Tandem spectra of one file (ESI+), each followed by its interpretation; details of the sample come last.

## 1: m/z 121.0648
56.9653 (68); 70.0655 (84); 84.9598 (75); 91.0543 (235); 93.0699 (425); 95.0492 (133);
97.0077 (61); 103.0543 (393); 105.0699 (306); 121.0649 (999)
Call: Mass differences fit H2O to 103.0543, CO to 93.0699, CH2O to 91.0543. Small ions: 105.0699 C8H9+, 103.0543 C8H7+, 95.0492 C6H7O+, 93.0699 C7H9+, 91.0543 C7H7+. Commonly read as 91.0543 (benzyl or tropylium), though other structures fit. No confident formula. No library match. RT = 0.8 min

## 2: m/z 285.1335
70.0654 (66) <C4H8N+>; 86.0965 (55) <C5H12N+>; 110.0713 (600) <C5H8N3+>; 120.0808 (157) <C8H10N+>; 128.0706 (116) <C6H10NO2+>; 166.0612 (152) <C7H8N3O2+>;
212.1181 (249) <C13H14N3+ (C2H3NO2 lost)>; 257.1394 (133) <C14H17N4O+ (CO lost)>; 268.1079 (76) <C15H14N3O2+ (NH3 lost)>; 285.1340 (999) <C15H17N4O2+ precursor>
Call: [M+H]+ of C15H16N4O2; a weak lead is CYCLO(-HIS-PHE), O=C1NC(Cc2cnc[nH]2)C(=O)NC1Cc1ccccc1 or something close to it. Likely class: Carboxylic acids and derivatives. Confidence 0.68. RT = 0.9 min.
Chance of each structure: CYCLO(-HIS-PHE), O=C1NC(Cc2cnc[nH]2)C(=O)NC1Cc1ccccc1 as [M+H]+ (0.68); Phe-his, NC(Cc1ccccc1)C(=O)NC(Cc1cnc[nH]1)C(=O)O as [M+H-H2O]+ (0.09); none of these (0.23)

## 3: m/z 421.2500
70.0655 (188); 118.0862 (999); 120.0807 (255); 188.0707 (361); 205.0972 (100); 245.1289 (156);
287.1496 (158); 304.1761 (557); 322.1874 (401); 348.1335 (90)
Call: Small ions: 120.0807 C8H10N+, 118.0862 C5H12NO2+, 70.0655 C4H8N+. Commonly read as 120.0807 (phenylalanine immonium), 70.0655 (proline immonium), though other structures fit. No confident formula. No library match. RT = 0.9 min

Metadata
Source given for the study: environmental samples
MS platform: Q Exactive
Preparation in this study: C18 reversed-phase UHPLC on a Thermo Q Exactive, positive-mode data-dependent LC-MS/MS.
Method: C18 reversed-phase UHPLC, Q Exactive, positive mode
Project: EMP 500 Metabolomics
Keywords: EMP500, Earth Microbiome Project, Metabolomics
